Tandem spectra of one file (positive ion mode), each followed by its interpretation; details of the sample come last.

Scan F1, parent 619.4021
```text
[619.4046, 1.00] = precursor
[89.0598, 0.08] = C4H9O2+
[133.0862, 0.05] = C6H13O3+
[144.0775, 0.03]
[166.0909, 0.02]
[177.1126, 0.02] = C8H17O4+
[188.1036, 0.02]
[97.1013, 0.02] = C7H13+
[83.0857, 0.02] = C6H11+
[111.1172, 0.01] = C8H15+
[393.2098, 0.01] = C16H34NaO9+
[69.0699, 0.01] = C5H9+
[210.1168, 0.01]
[349.1844, 0.01] = C14H30NaO8+
[437.2365, 0.01] = C18H38NaO10+
[613.3419, 0.01]
[117.0910, 0.01] = C6H13O2+
[232.1302, 0.01]
[221.1394, 0.01] = C10H21O5+
[95.0856, 0.01] = C7H11+
[109.1013, 0.01] = C8H13+
[73.0647, 0.01] = C4H9O+
[85.1014, 0.01] = C6H13+
[81.0703, 0.01] = C6H9+
[305.1580, 0.01] = C12H26NaO7+
```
Best ion formula, uncertain: C30H60NaO11+. Retention 32.4 min.

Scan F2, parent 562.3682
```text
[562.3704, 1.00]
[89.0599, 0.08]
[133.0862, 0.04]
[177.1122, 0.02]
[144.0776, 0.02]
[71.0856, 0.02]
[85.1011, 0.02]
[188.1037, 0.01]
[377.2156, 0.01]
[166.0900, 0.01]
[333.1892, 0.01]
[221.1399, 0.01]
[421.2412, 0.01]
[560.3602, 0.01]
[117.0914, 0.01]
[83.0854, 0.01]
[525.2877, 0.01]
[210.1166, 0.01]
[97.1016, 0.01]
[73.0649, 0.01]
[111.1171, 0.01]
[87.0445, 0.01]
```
Low-mass fragments fit 133.0862 C6H13O3+, 117.0914 C6H13O2+, 111.1171 C8H15+, 97.1016 C7H13+, 89.0599 C4H9O2+, 87.0445 C4H7O2+, 85.1011 C6H13+, 83.0854 C6H11+, 73.0649 C4H9O+, 71.0856 C5H11+. Retention 32.1 min.

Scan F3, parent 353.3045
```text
[351.3265, 1.00]
[183.1385, 0.73] = C11H19O2+
[251.2375, 0.22] = C17H31O+
[81.0700, 0.21] = C6H9+
[95.0857, 0.19] = C7H11+
[141.1279, 0.17] = C9H17O+
[71.0855, 0.17] = C5H11+
[169.1594, 0.11] = C11H21O+
[184.1419, 0.10]
[279.2327, 0.10] = C18H31O2+ (C4H10O lost)
[109.1016, 0.09] = C8H13+
[121.1012, 0.09] = C9H13+
[67.0543, 0.08] = C5H7+
[123.1175, 0.06] = C9H15+
[261.2214, 0.05]
[252.2417, 0.05]
[135.1173, 0.05] = C10H15+
[139.1119, 0.04] = C9H15O+
[169.1231, 0.04] = C10H17O2+
```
Best ion formula, uncertain: C22H41O3+. The call may need more than this one scan. Retention 32.5 min.

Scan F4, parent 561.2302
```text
[117.0312, 1.00] = C6H6NaO+
[559.1323, 0.70]
[403.2286, 0.48]
[180.9936, 0.21] = C6H6NaO3S+
[339.2658, 0.17] = C22H36NaO+
[404.2313, 0.14]
[116.0233, 0.11] = C6H5NaO+•
[561.2328, 0.10] = precursor
[118.0349, 0.08]
[559.3431, 0.06]
[340.2707, 0.05]
[207.0556, 0.05]
[559.2897, 0.04]
[405.2293, 0.04]
[559.4178, 0.04]
```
C28H42NaO6S2+; most likely C28H42O6S2 as [M+Na]+. No structure assigned. A better scan would help confirm this. Retention 30.9 min.
Chance of each structure for C28H42O6S2 [M+Na]+: CCCCCCCCCCCCCCCC(S(=O)(=O)Oc1ccccc1)S(=O)(=O)Oc1ccccc1 (in silico): 0.11; something else: 0.89

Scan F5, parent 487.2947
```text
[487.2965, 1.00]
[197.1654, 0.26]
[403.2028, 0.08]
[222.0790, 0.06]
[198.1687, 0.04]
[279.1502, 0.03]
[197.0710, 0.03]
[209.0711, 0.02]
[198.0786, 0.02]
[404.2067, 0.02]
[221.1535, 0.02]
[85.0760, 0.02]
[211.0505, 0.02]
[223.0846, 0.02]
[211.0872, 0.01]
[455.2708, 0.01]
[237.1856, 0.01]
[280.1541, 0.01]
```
Tentative formulas, best first: C31H39N2O3+, score 0.53. Top candidate: [M+H]+ of C31H38N2O3. Assuming C31H39N2O3+: peaks explained: 455.2708 C30H35N2O2+, 403.2028 C25H27N2O3+, 279.1502 C18H19N2O+, 237.1856 C15H25O2+, 221.1535 C14H21O2+, 211.0872 C13H11N2O+, 211.0505 C12H7N2O2+, 209.0711 C13H9N2O+, 197.1654 C11H21N2O+, 197.0710 C12H9N2O+, 85.0760 C4H9N2+. Retention 29.8 min.

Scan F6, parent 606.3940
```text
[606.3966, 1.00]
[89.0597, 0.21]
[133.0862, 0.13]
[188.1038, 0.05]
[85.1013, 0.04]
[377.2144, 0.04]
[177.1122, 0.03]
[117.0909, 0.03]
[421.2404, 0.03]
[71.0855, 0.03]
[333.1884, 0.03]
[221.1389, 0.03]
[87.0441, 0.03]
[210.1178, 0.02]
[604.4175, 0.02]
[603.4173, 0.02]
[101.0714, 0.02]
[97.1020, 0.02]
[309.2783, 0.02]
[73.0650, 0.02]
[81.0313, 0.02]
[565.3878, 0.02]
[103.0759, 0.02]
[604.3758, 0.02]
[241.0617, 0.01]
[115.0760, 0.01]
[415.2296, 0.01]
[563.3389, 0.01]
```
Low-mass fragments fit 133.0862 C6H13O3+, 117.0909 C6H13O2+, 115.0760 C6H11O2+, 103.0759 C5H11O2+, 101.0714 C4H9N2O+, 97.1020 C7H13+, 89.0597 C4H9O2+, 87.0441 C4H7O2+, 85.1013 C6H13+, 73.0650 C4H9O+, 71.0855 C5H11+. Retention 31.8 min.

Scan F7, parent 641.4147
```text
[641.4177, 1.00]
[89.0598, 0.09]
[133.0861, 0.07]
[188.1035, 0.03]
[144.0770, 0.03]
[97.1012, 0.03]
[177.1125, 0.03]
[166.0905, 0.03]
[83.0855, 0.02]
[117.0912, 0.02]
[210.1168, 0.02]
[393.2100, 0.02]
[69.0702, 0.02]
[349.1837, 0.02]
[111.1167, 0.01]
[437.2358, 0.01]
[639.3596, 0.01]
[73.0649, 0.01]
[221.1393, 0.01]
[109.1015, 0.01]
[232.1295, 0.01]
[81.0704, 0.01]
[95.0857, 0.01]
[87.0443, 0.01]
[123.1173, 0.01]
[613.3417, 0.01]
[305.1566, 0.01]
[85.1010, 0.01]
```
Low-mass fragments fit 144.0770 C5H10N3O2+, 133.0861 C6H13O3+, 123.1173 C9H15+, 117.0912 C6H13O2+, 111.1167 C8H15+, 109.1015 C8H13+, 97.1012 C7H13+, 95.0857 C7H11+, 89.0598 C4H9O2+, 87.0443 C4H7O2+, 85.1010 C6H13+, 83.0855 C6H11+, 81.0704 C6H9+, 73.0649 C4H9O+, 69.0702 C5H9+. Retention 32.3 min.

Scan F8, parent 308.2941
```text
[72.0444, 1.00] = C3H6NO+
[308.2949, 0.20] = precursor
[69.0698, 0.20] = C5H9+
[114.0915, 0.19] = C6H12NO+
[128.1072, 0.16] = C7H14NO+
[95.0853, 0.15] = C7H11+
[83.0854, 0.14] = C6H11+
[81.0699, 0.13] = C6H9+
[142.1227, 0.11] = C8H16NO+
[109.1015, 0.09] = C8H13+
[97.1013, 0.08] = C7H13+
[156.1388, 0.07] = C9H18NO+
[184.1699, 0.06] = C11H22NO+
[212.2012, 0.06] = C13H26NO+ (C7H12 lost)
[123.1170, 0.06] = C9H15+
[67.0543, 0.06] = C5H7+
[73.0474, 0.05]
[226.2174, 0.05] = C14H28NO+ (C6H10 lost)
[198.1848, 0.05] = C12H24NO+
[100.0753, 0.04] = C5H10NO+
```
Tentatively the lipid FA 18:2 amide of dimethylamine (C20H37NO, [M+H]+). Retention 31.4 min.

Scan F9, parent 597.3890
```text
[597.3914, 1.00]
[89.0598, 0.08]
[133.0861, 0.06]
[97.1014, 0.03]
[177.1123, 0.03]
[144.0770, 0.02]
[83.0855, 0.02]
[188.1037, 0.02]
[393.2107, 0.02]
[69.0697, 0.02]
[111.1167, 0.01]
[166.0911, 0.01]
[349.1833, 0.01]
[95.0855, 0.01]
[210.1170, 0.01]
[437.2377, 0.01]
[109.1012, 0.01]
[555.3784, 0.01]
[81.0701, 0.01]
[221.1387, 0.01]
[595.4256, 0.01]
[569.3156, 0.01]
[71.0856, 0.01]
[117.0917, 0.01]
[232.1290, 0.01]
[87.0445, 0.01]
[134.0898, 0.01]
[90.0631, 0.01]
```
Low-mass fragments fit 144.0770 C5H10N3O2+, 133.0861 C6H13O3+, 117.0917 C6H13O2+, 111.1167 C8H15+, 109.1012 C8H13+, 97.1014 C7H13+, 95.0855 C7H11+, 89.0598 C4H9O2+, 87.0445 C4H7O2+, 83.0855 C6H11+, 81.0701 C6H9+, 71.0856 C5H11+, 69.0697 C5H9+. Retention 32.4 min.

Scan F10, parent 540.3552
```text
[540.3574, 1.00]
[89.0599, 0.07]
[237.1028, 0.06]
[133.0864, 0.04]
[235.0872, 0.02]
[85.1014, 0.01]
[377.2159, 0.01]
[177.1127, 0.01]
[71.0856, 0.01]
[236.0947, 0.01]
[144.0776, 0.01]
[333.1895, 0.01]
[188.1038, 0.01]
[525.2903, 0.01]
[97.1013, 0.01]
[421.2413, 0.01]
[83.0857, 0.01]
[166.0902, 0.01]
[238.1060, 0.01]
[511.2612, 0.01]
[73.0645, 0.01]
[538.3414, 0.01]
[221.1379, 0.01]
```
Low-mass fragments fit 133.0864 C6H13O3+, 97.1013 C7H13+, 89.0599 C4H9O2+, 85.1014 C6H13+, 83.0857 C6H11+, 71.0856 C5H11+. Retention 32.2 min.

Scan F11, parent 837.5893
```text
[837.5925, 1.00] = precursor
[89.0598, 0.01] = C4H9O2+
[117.0912, 0.01] = C6H13O2+
[103.0759, 0.01] = C5H11O2+
[115.0755, 0.01] = C6H11O2+
[59.0493, 0.01] = C3H7O+
[133.0859, 0.01] = C6H13O3+
[101.0599, 0.01] = C5H9O2+
[99.0804, 0.01] = C6H11O+
```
C42H86NaO14+; most likely C42H86O14 as [M+Na]+. No structure assigned. Another ion of the same compound would help confirm this. Retention 32.6 min.

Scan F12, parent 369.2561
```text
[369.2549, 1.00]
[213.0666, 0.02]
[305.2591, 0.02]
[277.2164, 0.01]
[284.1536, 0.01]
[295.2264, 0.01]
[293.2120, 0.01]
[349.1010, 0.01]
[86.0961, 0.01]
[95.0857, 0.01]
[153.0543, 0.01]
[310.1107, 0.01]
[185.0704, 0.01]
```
Low-mass fragments fit 95.0857 C7H11+, 86.0961 C5H12N+. Retention 29.8 min.

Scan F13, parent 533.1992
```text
[117.0314, 1.00] = C6H6NaO+
[375.1967, 0.52]
[501.3366, 0.33]
[389.2481, 0.31]
[473.3415, 0.27]
[295.2643, 0.24] = C19H35O2+
[85.1012, 0.20] = C6H13+
[515.2910, 0.18]
[113.0966, 0.18] = C7H13O+
[311.2347, 0.17] = C20H32NaO+
[225.0663, 0.17]
[361.2539, 0.15]
[373.1544, 0.15]
[181.1017, 0.14]
[183.1173, 0.13]
[455.3309, 0.13]
[211.1116, 0.13] = C15H15O+
[180.9935, 0.12] = C6H6NaO3S+
[116.0237, 0.12] = C6H5NaO+•
[197.0704, 0.12]
[371.2373, 0.12] = C22H36NaOS+
[533.1996, 0.11] = precursor
[343.2278, 0.11]
[519.3477, 0.10]
[516.2961, 0.10]
[169.1019, 0.10]
[361.1933, 0.09]
[483.3241, 0.09]
```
C26H38NaO6S2+; most likely C26H38O6S2 as [M+Na]+. No structure assigned. A better scan would help confirm this. Retention 29.5 min.
Chance of each structure for C26H38O6S2 [M+Na]+: CCCCCCCCCCCCCC(S(=O)(=O)Oc1ccccc1)S(=O)(=O)Oc1ccccc1 (in silico): 0.10; something else: 0.90

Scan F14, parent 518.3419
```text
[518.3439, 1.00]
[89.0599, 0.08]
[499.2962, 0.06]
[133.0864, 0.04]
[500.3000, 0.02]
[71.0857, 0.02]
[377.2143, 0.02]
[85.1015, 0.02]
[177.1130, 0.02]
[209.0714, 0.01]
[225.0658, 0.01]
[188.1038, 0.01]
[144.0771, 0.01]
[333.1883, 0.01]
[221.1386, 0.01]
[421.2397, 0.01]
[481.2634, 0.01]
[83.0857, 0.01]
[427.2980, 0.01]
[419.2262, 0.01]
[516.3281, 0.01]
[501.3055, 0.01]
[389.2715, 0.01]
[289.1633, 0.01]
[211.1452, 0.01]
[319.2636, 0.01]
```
Low-mass fragments fit 144.0771 C5H10N3O2+, 133.0864 C6H13O3+, 89.0599 C4H9O2+, 85.1015 C6H13+, 83.0857 C6H11+, 71.0857 C5H11+. Retention 32.3 min.

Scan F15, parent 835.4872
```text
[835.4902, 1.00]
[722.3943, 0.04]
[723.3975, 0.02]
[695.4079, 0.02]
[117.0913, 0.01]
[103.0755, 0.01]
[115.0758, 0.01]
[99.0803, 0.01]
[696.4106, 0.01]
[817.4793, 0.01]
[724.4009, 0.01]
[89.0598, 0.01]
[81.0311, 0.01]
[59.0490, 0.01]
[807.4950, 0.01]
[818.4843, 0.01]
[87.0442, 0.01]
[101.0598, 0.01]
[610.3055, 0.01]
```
Mass differences fit H2O to 817.4793, CO to 807.4950. Low-mass fragments fit 117.0913 C6H13O2+, 115.0758 C6H11O2+, 103.0755 C5H11O2+, 101.0598 C5H9O2+, 89.0598 C4H9O2+, 87.0442 C4H7O2+, 59.0490 C3H7O+. Retention 32.2 min.

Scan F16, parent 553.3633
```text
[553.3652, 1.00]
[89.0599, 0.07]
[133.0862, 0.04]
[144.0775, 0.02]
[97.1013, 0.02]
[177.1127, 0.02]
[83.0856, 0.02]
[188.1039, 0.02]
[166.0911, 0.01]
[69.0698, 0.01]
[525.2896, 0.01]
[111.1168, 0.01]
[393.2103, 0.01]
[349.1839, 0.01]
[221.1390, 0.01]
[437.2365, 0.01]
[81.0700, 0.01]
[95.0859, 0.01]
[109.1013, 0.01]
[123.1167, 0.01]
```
Low-mass fragments fit 133.0862 C6H13O3+, 123.1167 C9H15+, 111.1168 C8H15+, 109.1013 C8H13+, 97.1013 C7H13+, 95.0859 C7H11+, 89.0599 C4H9O2+, 83.0856 C6H11+, 81.0700 C6H9+, 69.0698 C5H9+. Retention 32.6 min.

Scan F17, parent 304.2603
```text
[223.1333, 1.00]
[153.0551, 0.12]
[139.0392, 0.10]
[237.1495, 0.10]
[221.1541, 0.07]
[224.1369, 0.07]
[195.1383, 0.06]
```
Best ion formula, uncertain: C18H35NNaO+. Another ion of the same compound would help confirm this. Some main peaks are unassigned, so the spectrum may be mixed. Retention 30.5 min.

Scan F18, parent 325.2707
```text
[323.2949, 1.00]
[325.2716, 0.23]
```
The ion is C18H38NaO3+. Another ion of the same compound would help confirm this. Some main peaks are unassigned, so the spectrum may be mixed. Retention 30.6 min.

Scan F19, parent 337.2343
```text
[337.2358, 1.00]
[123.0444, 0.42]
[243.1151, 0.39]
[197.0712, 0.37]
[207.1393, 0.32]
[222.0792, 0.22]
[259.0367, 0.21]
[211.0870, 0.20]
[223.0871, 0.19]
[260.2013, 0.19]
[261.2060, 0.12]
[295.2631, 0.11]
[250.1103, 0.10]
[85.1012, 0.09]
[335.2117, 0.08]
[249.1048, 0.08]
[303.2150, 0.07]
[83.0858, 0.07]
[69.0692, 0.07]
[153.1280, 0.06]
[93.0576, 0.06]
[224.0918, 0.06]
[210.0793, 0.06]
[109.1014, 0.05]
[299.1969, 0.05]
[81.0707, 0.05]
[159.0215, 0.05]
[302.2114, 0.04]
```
Low-mass fragments fit 153.1280 C10H17O+, 123.0444 C7H7O2+, 109.1014 C8H13+, 85.1012 C6H13+, 83.0858 C6H11+, 81.0707 C6H9+. Retention 29.9 min.

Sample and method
Organism: Pseudomonas aurantiaca
Instrument: maXis
Preparation in this study: Cultures grown in DMBgly, KsB, MM9 or R4 media; extracts analysed by LC-MS/MS on a maXis qTOF.
Sample: strain: PB-St2; medium: KsB
Dataset: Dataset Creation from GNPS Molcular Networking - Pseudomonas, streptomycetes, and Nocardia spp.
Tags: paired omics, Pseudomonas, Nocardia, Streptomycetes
